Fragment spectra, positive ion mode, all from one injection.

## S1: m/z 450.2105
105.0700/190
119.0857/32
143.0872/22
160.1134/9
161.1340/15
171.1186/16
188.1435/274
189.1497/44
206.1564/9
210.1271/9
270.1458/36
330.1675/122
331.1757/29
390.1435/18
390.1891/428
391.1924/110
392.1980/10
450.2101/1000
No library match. No confident formula. Losses from the precursor: C2H4O2 to 390.1891. Small ions: 119.0857 C9H11+, 105.0700 C8H9+. Retention 269 s.

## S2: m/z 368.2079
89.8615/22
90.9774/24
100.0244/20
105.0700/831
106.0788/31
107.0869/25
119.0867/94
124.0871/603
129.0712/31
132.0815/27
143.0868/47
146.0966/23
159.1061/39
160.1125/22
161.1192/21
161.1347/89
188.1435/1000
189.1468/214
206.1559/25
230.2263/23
Ion formula probably C19H30NO6+. A better scan would help confirm this. Confidence 0.80. Retention 270 s.
Fragment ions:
105.0700 C8H9+
188.1435 C13H18N+ (C6H12O6 lost)

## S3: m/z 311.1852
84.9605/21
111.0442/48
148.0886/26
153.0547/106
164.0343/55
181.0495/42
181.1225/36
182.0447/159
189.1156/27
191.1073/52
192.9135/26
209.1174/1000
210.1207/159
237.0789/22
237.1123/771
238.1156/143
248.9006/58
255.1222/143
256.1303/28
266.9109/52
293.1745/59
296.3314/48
Likely formula C17H26O5 ([M+H]+, ion C17H27O5+). Confidence 0.81. Retention 272 s.
Fragment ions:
111.0442 C6H7O2+
153.0547 C8H9O3+ (C9H18O2 lost)
181.0495 C9H9O4+ (C8H18O lost)
191.1073 C12H15O2+ (C5H12O3 lost)
209.1174 C12H17O3+ (C5H10O2 lost)
237.1123 C13H17O4+ (C4H10O lost)
255.1222 C13H19O5+ (C4H8 lost)
293.1745 C17H25O4+ (H2O lost)

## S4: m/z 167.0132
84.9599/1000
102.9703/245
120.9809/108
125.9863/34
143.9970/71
Reads as inorganic or metal-containing ion. Confidence 0.80. Retention 272 s.

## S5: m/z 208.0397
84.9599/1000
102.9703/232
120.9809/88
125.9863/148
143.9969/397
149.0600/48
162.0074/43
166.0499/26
Probably not a sample metabolite as such: calcium adduct ion, CaC7H10N3O2+. Confidence 0.80. Retention 272 s.

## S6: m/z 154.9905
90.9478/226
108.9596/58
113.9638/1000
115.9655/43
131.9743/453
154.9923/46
Reads as inorganic or metal-containing ion. Confidence 0.80. Retention 274 s.

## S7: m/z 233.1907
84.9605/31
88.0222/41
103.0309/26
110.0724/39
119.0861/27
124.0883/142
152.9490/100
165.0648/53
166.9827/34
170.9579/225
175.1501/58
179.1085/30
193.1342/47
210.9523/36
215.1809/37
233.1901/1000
Ion formula probably C16H25O+. A better scan would help confirm this. Retention 275 s.

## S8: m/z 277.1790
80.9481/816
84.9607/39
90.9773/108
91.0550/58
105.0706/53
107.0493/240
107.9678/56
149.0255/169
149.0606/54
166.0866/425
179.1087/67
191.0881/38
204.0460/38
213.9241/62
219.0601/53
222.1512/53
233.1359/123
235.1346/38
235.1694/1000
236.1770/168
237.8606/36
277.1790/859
Ion formula probably C17H25O3+. A better scan would help confirm this. Retention 276 s.

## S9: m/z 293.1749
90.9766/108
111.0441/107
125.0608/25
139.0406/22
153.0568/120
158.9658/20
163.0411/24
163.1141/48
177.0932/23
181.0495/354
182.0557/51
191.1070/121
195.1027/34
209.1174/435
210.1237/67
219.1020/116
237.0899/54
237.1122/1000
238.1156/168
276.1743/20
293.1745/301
Likely formula C17H24O4 ([M+H]+, ion C17H25O4+). Confidence 0.81. Retention 278 s.
Fragment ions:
111.0441 C6H7O2+ (C11H18O2 lost)
181.0495 C9H9O4+ (C8H16 lost)
191.1070 C12H15O2+ (C5H10O2 lost)
209.1174 C12H17O3+ (C5H8O lost)
219.1020 C13H15O3+ (C4H10O lost)
237.1122 C13H17O4+ (C4H8 lost)
293.1745 precursor

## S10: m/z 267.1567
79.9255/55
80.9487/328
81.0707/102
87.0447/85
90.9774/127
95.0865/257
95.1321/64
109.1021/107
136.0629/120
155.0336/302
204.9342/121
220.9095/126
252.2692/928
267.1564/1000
Likely formula C13H24O4 ([M+Na]+, ion C13H24NaO4+). Some main peaks are unassigned, so the spectrum may be mixed. Retention 281 s.

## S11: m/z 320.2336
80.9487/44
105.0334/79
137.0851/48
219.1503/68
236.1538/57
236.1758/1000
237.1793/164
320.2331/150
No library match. Candidate ion formulas, none certain: C18H30N3O2+ (score 0.30, explains 50%). Retention 282 s.

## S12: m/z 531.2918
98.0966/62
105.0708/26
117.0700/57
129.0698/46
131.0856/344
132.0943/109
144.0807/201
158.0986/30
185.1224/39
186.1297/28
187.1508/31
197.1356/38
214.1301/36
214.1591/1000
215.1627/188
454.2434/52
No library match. No confident formula. Small ions: 144.0807 C10H10N+, 131.0856 C10H11+, 117.0700 C9H9+, 98.0966 C6H12N+. Retention 282 s.

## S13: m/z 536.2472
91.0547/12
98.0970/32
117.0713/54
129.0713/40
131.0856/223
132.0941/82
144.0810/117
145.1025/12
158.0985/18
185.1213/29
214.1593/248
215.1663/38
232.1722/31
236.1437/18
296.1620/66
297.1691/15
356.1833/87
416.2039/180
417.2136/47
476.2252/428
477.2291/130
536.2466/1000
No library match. No confident formula. Losses from the precursor: C2H4O2 to 476.2252, C6H12O6 to 356.1833. Small ions: 144.0810 C10H10N+, 131.0856 C10H11+, 98.0970 C6H12N+. Retention 283 s.

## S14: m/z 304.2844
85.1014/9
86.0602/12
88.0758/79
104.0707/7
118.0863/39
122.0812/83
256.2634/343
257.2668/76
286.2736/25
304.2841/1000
Tentatively N,N-bis(2-hydroxyethyl)tridecan-1-amine oxide, CCCCCCCCCCCCC[N+]([O-])(CCO)CCO or a related isomer (C17H37NO3, [M+H]+). Confidence 0.68. Retention 284 s.
Fragment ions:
88.0758 C4H10NO+
118.0863 C5H12NO2+ (C12H26O lost)
122.0812 C4H12NO3+ (C13H26 lost)
256.2634 C16H34NO+ (CH4O2 lost)
286.2736 C17H36NO2+ (H2O lost)
304.2841 precursor
Candidates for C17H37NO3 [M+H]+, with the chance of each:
0.68 N,N-bis(2-hydroxyethyl)tridecan-1-amine oxide, CCCCCCCCCCCCC[N+]([O-])(CCO)CCO
0.32 other

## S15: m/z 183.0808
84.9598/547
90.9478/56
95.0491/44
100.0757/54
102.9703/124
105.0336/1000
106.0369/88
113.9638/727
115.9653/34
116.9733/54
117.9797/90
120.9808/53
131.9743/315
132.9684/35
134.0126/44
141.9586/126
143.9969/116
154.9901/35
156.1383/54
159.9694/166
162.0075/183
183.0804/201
[M+H]+ of C13H10O: Benzophenone, O=C(c1ccccc1)c1ccccc1. Some main peaks are unassigned, so the spectrum may be mixed. Retention 285 s.

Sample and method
Sample origin: Zea mays with Bacillus subtilis
Mass spectrometer: Q-Exactive
Preparation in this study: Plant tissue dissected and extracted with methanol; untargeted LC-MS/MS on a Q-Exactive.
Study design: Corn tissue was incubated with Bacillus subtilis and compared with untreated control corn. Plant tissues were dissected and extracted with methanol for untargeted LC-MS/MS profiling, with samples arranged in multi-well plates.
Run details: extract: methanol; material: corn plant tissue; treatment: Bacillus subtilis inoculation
Project: Corn-Bacillus Interaction V
Keywords: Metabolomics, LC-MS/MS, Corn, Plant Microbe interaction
